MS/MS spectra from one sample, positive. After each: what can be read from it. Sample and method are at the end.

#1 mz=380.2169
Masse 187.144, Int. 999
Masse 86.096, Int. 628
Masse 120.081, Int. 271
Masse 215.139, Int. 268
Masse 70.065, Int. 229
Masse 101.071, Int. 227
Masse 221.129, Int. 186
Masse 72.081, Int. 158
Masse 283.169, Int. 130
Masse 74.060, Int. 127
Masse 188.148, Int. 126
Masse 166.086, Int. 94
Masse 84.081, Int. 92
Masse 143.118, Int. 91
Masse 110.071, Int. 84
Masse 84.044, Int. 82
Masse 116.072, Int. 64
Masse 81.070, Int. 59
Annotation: [M+H]+ of C19H29N3O5; a weak lead is Thr-Ile-Phe, CCC(C)C(NC(=O)C(N)C(C)O)C(=O)NC(Cc1ccccc1)C(=O)O or something close to it. Likely class: Polypeptides. Estimated probability 0.52. Elutes at 153 s.
Peaks:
70.065 C4H8N+
72.081 C4H10N+
74.060 C3H8NO+
81.070 C6H9+
84.044 C4H6NO+
84.081 C5H10N+
86.096 C5H12N+
101.071 C4H9N2O+
110.071 C5H8N3+
120.081 C8H10N+
143.118 C7H15N2O+
166.086 C9H12NO2+
187.144 C9H19N2O2+
215.139 C10H19N2O3+
221.129 C12H17N2O2+
283.169 C17H21N3O+•
Structure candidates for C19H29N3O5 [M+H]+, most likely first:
Thr-Ile-Phe, CCC(C)C(NC(=O)C(N)C(C)O)C(=O)NC(Cc1ccccc1)C(=O)O 0.44
Thr-Leu-Phe, CC(C)CC(NC(=O)C(N)C(C)O)C(=O)NC(Cc1ccccc1)C(=O)O 0.07
other 0.49

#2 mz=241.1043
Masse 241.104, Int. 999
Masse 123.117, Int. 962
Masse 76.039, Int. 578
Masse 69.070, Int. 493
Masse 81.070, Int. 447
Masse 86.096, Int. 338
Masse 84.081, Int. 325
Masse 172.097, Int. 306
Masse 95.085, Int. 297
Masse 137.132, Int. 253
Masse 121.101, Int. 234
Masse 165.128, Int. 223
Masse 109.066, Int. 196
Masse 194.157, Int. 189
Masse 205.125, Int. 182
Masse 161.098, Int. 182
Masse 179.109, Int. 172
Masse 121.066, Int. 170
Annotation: Small ions: 95.085 C7H11+, 86.096 C5H12N+, 84.081 C5H10N+, 81.070 C6H9+, 76.039 C2H6NO2+, 69.070 C5H9+. Possible markers: 86.096 (leucine or isoleucine immonium), 84.081 (lysine or pipecolate immonium). Elutes at 154 s.

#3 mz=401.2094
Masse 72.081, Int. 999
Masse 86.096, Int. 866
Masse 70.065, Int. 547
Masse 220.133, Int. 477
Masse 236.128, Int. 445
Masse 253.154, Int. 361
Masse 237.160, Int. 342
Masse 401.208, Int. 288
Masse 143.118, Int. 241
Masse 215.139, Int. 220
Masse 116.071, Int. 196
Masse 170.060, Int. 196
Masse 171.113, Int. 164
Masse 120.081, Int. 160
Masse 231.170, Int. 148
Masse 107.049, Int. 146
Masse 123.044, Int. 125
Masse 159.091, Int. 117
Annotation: C22H29N2O5+; most likely C22H28N2O5 as [M+H]+. No structure assigned. A better scan would help confirm this. Estimated probability 0.81. Elutes at 155 s.
Peaks:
70.065 C4H8N+
72.081 C4H10N+
86.096 C5H12N+
107.049 C7H7O+
116.071 C5H10NO2+
120.081 C8H10N+
123.044 C7H7O2+
143.118 C7H15N2O+
159.091 C10H11N2+
170.060 C11H8NO+
171.113 C8H15N2O2+
215.139 C10H19N2O3+
220.133 C13H18NO2+
231.170 C11H23N2O3+
236.128 C13H18NO3+
237.160 C13H21N2O2+
253.154 C13H21N2O3+
401.208 precursor
Structure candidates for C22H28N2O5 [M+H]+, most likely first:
O=C(CCc1ccc(O)cc1)NCCCCNC(=O)CCc1ccc(O)c(O)c1 (in silico) 0.18
other 0.82

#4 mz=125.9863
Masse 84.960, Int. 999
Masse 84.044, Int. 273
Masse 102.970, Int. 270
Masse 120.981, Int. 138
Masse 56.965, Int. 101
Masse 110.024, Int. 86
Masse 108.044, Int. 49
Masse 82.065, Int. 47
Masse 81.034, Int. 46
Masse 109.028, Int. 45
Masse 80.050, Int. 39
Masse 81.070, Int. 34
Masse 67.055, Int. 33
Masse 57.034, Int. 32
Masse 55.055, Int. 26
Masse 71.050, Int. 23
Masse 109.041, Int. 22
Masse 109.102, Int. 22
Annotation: Reads as calcium adduct ion (CaC3H4NO2+). Estimated probability 0.65. Elutes at 155 s.

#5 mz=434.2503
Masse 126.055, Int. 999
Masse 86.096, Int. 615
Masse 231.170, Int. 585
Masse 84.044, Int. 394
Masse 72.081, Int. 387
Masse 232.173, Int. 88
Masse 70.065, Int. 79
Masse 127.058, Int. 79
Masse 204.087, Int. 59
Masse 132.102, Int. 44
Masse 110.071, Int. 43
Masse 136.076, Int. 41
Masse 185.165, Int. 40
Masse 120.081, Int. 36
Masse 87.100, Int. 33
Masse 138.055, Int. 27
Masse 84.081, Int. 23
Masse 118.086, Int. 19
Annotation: C19H36N3O8+; most likely C19H35N3O8 as [M+H]+. No structure assigned. Estimated probability 0.88. Elutes at 155 s.
Peaks:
70.065 C4H8N+
72.081 C4H10N+
84.044 C4H6NO+
86.096 C5H12N+
110.071 C5H8N3+
126.055 C6H8NO2+
132.102 C6H14NO2+
136.076 C8H10NO+
185.165 C10H21N2O+
204.087 C8H14NO5+
231.170 C11H23N2O3+

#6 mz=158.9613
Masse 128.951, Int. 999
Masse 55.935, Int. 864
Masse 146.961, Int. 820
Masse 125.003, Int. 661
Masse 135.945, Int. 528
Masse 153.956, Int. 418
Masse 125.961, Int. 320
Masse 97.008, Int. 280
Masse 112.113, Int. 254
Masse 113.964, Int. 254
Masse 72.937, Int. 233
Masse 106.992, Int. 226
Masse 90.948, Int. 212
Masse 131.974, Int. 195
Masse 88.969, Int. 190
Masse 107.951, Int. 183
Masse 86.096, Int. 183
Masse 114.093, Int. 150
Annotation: Reads as inorganic or metal-containing ion. Estimated probability 0.80. Elutes at 156 s.

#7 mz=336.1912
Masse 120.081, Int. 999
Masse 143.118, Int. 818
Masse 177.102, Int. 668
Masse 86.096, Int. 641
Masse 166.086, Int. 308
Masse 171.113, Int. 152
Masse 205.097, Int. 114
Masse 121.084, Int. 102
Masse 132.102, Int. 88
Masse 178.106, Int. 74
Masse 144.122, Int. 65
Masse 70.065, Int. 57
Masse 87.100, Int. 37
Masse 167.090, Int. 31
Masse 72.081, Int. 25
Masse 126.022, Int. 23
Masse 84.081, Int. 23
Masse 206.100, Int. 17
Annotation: [M+H]+ of C17H25N3O4; a weak lead is Gly-Leu-Phe, CC(C)CC(NC(=O)CN)C(=O)NC(Cc1ccccc1)C(=O)O or something close to it. Likely class: Carboxylic acids and derivatives. Estimated probability 0.52. Elutes at 157 s.
Peaks:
70.065 C4H8N+
86.096 C5H12N+
120.081 C8H10N+
132.102 C6H14NO2+
143.118 C7H15N2O+
166.086 C9H12NO2+
171.113 C8H15N2O2+
177.102 C10H13N2O+
205.097 C11H13N2O2+
Structure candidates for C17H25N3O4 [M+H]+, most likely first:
Gly-Leu-Phe, CC(C)CC(NC(=O)CN)C(=O)NC(Cc1ccccc1)C(=O)O 0.29
Gly-Phe-Leu, CC(C)CC(NC(=O)C(Cc1ccccc1)NC(=O)CN)C(=O)O 0.05
Gly-Phe-Ile, CCC(C)C(NC(=O)C(Cc1ccccc1)NC(=O)CN)C(=O)O 0.05
Gly-Ile-Phe, CCC(C)C(NC(=O)CN)C(=O)NC(Cc1ccccc1)C(=O)O 0.05
other 0.56

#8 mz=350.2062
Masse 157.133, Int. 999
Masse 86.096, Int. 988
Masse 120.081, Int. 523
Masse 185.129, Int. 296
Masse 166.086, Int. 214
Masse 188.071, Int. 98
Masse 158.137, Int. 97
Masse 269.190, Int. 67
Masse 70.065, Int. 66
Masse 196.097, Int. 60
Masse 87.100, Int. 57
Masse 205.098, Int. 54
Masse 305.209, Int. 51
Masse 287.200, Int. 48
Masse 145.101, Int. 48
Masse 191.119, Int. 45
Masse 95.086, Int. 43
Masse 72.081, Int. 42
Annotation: C18H28N3O4+; most likely C18H27N3O4 as [M+H]+. No structure assigned. Likely class: Polypeptides. Estimated probability 0.98. Elutes at 157 s.
Peaks:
70.065 C4H8N+
72.081 C4H10N+
86.096 C5H12N+
95.086 C7H11+
120.081 C8H10N+
145.101 C11H13+
157.133 C8H17N2O+
166.086 C9H12NO2+
185.129 C9H17N2O2+
188.071 C11H10NO2+
191.119 C11H15N2O+
196.097 C10H14NO3+
205.098 C11H13N2O2+
Structure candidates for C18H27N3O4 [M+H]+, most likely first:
Ala-Ile-Phe, CCC(C)C(NC(=O)C(C)N)C(=O)NC(Cc1ccccc1)C(=O)O 0.08
Leu-Ala-Phe, CC(C)CC(N)C(=O)NC(C)C(=O)NC(Cc1ccccc1)C(=O)O 0.05
other 0.87

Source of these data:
Source: Mus musculus
Instrument: Q-Exactive
Preparation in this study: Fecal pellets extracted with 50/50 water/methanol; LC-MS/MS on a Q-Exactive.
Dose: 6 weeks
Treatment: room air control
Time: collection 13
Latitude and longitude as deposited: 32.84 N, 117.26 W
Extract: 50/50 water/methanol
Genotype: LDLR knockout
Setting: On counter
Material: feces
Medium: high-fat diet
Cage: 7
Study: Mouse Fecal Metabolites
Accession: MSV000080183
